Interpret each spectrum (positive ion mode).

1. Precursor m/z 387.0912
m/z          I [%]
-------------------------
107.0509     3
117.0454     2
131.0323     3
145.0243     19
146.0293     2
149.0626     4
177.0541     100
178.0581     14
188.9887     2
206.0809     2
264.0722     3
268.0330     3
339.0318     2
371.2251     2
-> C16H19O11+; most likely C16H18O11 as [M+H]+. No structure assigned. This scan alone may not settle the call. Retention 85 s.
Annotated peaks: m/z 177.0541 C10H9O3+
Possible structures for C16H18O11 [M+H]+ (probability): 26% O-Feruloylgalactaric acid, COc1cc(C=CC(=O)OC(C(=O)O)C(O)C(O)C(O)C(=O)O)ccc1O; 74% other

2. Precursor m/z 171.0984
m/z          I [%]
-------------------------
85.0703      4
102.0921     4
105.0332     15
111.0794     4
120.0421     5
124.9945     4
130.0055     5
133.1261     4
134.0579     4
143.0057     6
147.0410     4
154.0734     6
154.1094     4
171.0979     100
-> Ion formula probably C7H16NaO3+. This ion alone may not settle the call. Retention 86 s.

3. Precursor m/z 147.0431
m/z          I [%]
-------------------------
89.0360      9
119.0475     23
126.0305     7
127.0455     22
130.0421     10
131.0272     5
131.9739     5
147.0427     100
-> Ion formula probably C9H7O2+. Retention 87 s.

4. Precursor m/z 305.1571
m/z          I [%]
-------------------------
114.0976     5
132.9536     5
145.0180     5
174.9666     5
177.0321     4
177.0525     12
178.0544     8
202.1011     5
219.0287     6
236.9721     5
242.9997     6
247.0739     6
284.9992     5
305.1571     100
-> Ion formula probably C12H26NaO7+. This ion alone may not settle the call. Retention 88 s.

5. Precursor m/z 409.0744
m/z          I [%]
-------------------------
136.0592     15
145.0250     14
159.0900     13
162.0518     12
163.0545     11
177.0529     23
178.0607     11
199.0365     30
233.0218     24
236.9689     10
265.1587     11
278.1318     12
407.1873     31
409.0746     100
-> Ion formula probably C16H18NaO11+. This scan alone may not settle the call. Retention 88 s.

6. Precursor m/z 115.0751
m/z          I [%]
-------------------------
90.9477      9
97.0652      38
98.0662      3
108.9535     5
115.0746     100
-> Ion formula probably C6H11O2+. Retention 91 s.
Annotated peaks: m/z 115.0746 C6H11O2+ precursor; m/z 97.0652 C6H9O+ loss of H2O

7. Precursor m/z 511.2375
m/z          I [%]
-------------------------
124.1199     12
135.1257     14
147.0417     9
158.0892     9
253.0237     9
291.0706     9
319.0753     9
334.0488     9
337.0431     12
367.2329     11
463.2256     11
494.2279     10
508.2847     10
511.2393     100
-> Composition C20H40NaO13+; not identified further. This ion alone may not settle the call. Retention 93 s.

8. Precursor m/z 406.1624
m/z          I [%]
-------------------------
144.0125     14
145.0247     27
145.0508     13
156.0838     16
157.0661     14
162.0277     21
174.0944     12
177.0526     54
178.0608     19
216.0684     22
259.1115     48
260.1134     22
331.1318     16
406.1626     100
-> Ion formula probably C24H24NO5+. This scan alone may not settle the call. Retention 94 s.

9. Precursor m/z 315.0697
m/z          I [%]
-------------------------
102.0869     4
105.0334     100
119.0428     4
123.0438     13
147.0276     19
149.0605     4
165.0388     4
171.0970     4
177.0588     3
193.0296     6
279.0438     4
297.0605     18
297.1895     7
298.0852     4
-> Tentatively 2-benzoyloxy-3,4,5-trihydroxyhexanedioic acid, O=C(OC(C(=O)O)C(O)C(O)C(O)C(=O)O)c1ccccc1 (C13H14O9, [M+H]+). Retention 97 s.
Annotated peaks: m/z 297.0605 C13H13O8+ loss of H2O; m/z 165.0388 C5H9O6+; m/z 149.0605 C9H9O2+; m/z 147.0276 C5H7O5+; m/z 123.0438 C7H7O2+; m/z 105.0334 C7H5O+
Possible structures for C13H14O9 [M+H]+ (probability): 61% 2-benzoyloxy-3,4,5-trihydroxyhexanedioic acid, O=C(OC(C(=O)O)C(O)C(O)C(O)C(=O)O)c1ccccc1; 39% other

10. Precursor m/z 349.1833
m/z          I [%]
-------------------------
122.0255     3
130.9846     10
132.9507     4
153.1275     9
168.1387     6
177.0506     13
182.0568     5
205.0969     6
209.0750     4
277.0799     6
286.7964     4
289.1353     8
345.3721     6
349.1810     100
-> Composition C14H30NaO8+; not identified further. This ion alone may not settle the call. Retention 99 s.

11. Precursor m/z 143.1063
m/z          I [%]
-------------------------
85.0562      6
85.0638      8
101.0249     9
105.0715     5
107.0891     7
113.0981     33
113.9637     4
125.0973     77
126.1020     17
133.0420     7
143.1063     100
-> C8H15O2+; most likely C8H14O2 as [M+H]+. No structure assigned. Retention 103 s.

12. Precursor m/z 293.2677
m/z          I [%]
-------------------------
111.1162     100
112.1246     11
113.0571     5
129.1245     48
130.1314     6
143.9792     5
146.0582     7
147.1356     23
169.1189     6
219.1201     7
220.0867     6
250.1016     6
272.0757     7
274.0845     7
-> Composition C16H37O4+; not identified further. This scan alone may not settle the call. Retention 108 s.
Annotated peaks: m/z 111.1162 C8H15+

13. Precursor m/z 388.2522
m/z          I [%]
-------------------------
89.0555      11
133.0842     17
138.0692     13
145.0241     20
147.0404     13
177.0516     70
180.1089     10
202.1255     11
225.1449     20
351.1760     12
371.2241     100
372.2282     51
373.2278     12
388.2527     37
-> Composition C16H38NO9+; not identified further. This scan alone may not settle the call. Some main peaks are unassigned, so the spectrum may be mixed. Retention 108 s.

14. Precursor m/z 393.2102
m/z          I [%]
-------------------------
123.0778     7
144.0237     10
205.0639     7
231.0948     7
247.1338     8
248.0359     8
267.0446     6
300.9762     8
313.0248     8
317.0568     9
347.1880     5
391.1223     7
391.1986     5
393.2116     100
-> Composition C16H34NaO9+; not identified further. This ion alone may not settle the call. Retention 109 s.

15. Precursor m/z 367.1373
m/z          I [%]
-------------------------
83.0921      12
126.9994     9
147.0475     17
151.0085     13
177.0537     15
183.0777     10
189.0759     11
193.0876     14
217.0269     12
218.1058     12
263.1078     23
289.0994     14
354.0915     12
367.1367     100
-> Ion formula probably C16H24NaO8+. This scan alone may not settle the call. Retention 110 s.

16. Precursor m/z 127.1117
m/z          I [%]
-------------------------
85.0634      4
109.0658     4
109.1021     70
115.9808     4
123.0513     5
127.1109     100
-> C8H15O+; most likely C8H14O as [M+H]+. No structure assigned. This scan alone may not settle the call. Retention 114 s.
Annotated peaks: m/z 127.1109 C8H15O+ precursor; m/z 109.1021 C8H13+ loss of H2O; m/z 85.0634 C5H9O+ loss of C3H6
Possible structures for C8H14O [M+H]+ (probability): 37% sulcatone, CC(=O)CCC=C(C)C; 8% 5-Octen-2-one, CCC=CCCC(C)=O; 55% other

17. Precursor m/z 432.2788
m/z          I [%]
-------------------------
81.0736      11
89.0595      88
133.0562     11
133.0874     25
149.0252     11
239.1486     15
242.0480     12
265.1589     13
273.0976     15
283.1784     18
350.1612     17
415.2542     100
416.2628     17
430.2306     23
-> Ion formula probably C18H42NO10+. This scan alone may not settle the call. Retention 118 s.
Annotated peaks: m/z 415.2542 C18H39O10+ loss of NH3; m/z 239.1486 C10H23O6+; m/z 89.0595 C4H9O2+

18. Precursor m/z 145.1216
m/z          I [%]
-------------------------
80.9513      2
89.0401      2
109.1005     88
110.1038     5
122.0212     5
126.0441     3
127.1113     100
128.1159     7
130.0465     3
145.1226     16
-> C8H17O2+; most likely C8H16O2 as [M+H]+. No structure assigned. Retention 119 s.
Annotated peaks: m/z 145.1226 C8H17O2+ precursor; m/z 127.1113 C8H15O+ loss of H2O; m/z 109.1005 C8H13+ loss of 2 H2O
Possible structures for C8H16O2 [M+H]+ (probability): 13% Tetrahydro-2,5-dimethyl-2H-pyranmethanol, CC1CCC(C)(CO)OC1; 87% other

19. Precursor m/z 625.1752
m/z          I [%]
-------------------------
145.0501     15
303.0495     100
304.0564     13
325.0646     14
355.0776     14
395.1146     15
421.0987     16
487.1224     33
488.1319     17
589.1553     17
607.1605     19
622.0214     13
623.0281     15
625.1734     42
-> Ion formula probably C28H33O16+. Class: Flavonoids. Retention 119 s.
Annotated peaks: m/z 625.1734 C28H33O16+ precursor; m/z 607.1605 C28H31O15+ loss of H2O; m/z 589.1553 C28H29O14+ loss of 2 H2O; m/z 487.1224 C24H23O11+; m/z 421.0987 C16H21O13+; m/z 355.0776 C19H15O7+; m/z 303.0495 C15H11O7+; m/z 145.0501 C6H9O4+

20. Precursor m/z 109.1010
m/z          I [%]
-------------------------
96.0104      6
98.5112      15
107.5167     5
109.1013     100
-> Ion formula probably C8H13+. This scan alone may not settle the call. Retention 120 s.

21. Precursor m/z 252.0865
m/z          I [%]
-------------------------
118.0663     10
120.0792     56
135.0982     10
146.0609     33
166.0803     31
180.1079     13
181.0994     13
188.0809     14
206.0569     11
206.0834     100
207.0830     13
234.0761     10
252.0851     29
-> Composition C12H14NO5+; not identified further. This scan alone may not settle the call. Retention 120 s.

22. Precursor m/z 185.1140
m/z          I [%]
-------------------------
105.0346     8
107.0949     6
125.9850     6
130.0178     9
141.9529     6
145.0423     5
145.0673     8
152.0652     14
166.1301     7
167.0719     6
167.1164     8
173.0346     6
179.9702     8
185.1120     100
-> Ion formula probably C6H13N6O+. This ion alone may not settle the call. Retention 123 s.

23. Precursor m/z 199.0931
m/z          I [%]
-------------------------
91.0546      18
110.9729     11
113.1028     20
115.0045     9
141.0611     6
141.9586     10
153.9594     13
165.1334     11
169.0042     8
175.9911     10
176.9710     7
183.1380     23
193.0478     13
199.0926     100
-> Ion formula probably C8H16NaO4+. This ion alone may not settle the call. Retention 126 s.

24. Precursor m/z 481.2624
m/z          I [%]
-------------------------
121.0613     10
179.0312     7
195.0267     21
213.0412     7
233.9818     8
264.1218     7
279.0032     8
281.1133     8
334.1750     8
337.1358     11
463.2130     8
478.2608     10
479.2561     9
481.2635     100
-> Ion formula probably C20H42NaO11+. This ion alone may not settle the call. Retention 129 s.

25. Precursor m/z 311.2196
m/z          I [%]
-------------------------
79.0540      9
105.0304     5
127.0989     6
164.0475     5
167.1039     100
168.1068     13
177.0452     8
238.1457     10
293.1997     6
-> Ion formula probably C16H32NaO4+. This scan alone may not settle the call. Retention 130 s.
Annotated peaks: m/z 167.1039 C8H16NaO2+; m/z 79.0540 C6H7+

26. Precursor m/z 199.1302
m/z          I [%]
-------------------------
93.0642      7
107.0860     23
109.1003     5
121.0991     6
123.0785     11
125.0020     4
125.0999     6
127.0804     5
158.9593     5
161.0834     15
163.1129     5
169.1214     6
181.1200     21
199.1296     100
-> Mass differences fit H2O to 181.1200. Retention 131 s.

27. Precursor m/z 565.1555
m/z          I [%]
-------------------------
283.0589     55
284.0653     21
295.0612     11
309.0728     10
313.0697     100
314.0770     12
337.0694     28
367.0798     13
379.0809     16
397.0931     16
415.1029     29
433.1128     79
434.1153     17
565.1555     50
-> [M+H]+ of C26H28O14; a weak lead is O=c1cc(-c2ccc(O)cc2)oc2c(C3OC(CO)C(O)C(O)C3OC3OC(CO)C(O)C3O)c(O)cc(O)c12 or something close to it. Class: Flavonoids. Retention 135 s.
Annotated peaks: m/z 565.1555 C26H29O14+ precursor; m/z 433.1128 C21H21O10+; m/z 367.0798 C20H15O7+; m/z 337.0694 C19H13O6+; m/z 313.0697 C17H13O6+; m/z 309.0728 C18H13O5+; m/z 295.0612 C17H11O5+; m/z 283.0589 C16H11O5+
Possible structures for C26H28O14 [M+H]+ (probability): 10% Isovitexin 2''-O-arabinoside, O=c1cc(-c2ccc(O)cc2)oc2cc(O)c(C3OC(CO)C(O)C(O)C3OC3OCC(O)C(O)C3O)c(O)c12; 6% O=c1cc(-c2ccc(O)cc2)oc2c(C3OC(CO)C(O)C(O)C3OC3OCC(O)C(O)C3O)c(O)cc(O)c12; 4% O=c1cc(-c2ccc(O)cc2)oc2c(C3OC(CO)C(O)C(O)C3OC3OC(CO)C(O)C3O)c(O)cc(O)c12; 80% other

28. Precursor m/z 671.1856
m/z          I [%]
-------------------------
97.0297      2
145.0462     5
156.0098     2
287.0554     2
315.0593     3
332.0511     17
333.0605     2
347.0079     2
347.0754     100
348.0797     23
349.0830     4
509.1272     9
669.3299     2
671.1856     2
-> C29H35O18+; most likely C29H34O18 as [M+H]+. No structure assigned. Class: Flavonoids. Retention 135 s.
Annotated peaks: m/z 671.1856 C29H35O18+ precursor; m/z 509.1272 C23H25O13+; m/z 347.0754 C17H15O8+
Possible structures for C29H34O18 [M+H]+ (probability): 8% COc1cc(-c2oc3cc(O)c(OC)c(O)c3c(=O)c2OC2OC(COC3OC(CO)C(O)C(O)C3O)C(O)C(O)C2O)ccc1O; 3% Limocitrin 3-O-sophoroside, COc1cc(-c2oc3c(OC)c(O)cc(O)c3c(=O)c2OC2OC(CO)C(O)C(O)C2OC2OC(CO)C(O)C(O)C2O)ccc1O; 3% COc1cc(-c2oc3c(OC)c(O)cc(O)c3c(=O)c2OC2OC(COC3OC(CO)C(O)C(O)C3O)C(O)C(O)C2O)ccc1O (in silico); 86% other

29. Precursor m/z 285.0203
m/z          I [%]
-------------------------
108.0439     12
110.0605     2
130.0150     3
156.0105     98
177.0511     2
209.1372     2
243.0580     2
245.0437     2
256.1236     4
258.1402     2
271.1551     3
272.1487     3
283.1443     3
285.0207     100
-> Tentatively Sulfachloropyridazine, Nc1ccc(S(=O)(=O)Nc2ccc(Cl)nn2)cc1 (C10H9ClN4O2S, [M+H]+). Class: Benzene and substituted derivatives. Retention 136 s.
Annotated peaks: m/z 285.0207 C10H10ClN4O2S+ precursor; m/z 156.0105 C6H6NO2S+; m/z 108.0439 C6H6NO+
Possible structures for C10H9ClN4O2S [M+H]+ (probability): 56% Sulfachloropyridazine, Nc1ccc(S(=O)(=O)Nc2ccc(Cl)nn2)cc1; 37% Sulfaclozine, Nc1ccc(S(=O)(=O)Nc2cncc(Cl)n2)cc1; 7% other

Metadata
Organism or sample type: Citrus sinensis
Instrument: maXis 4G
Material: leaf
Extract: ethanol (100%)
Dataset: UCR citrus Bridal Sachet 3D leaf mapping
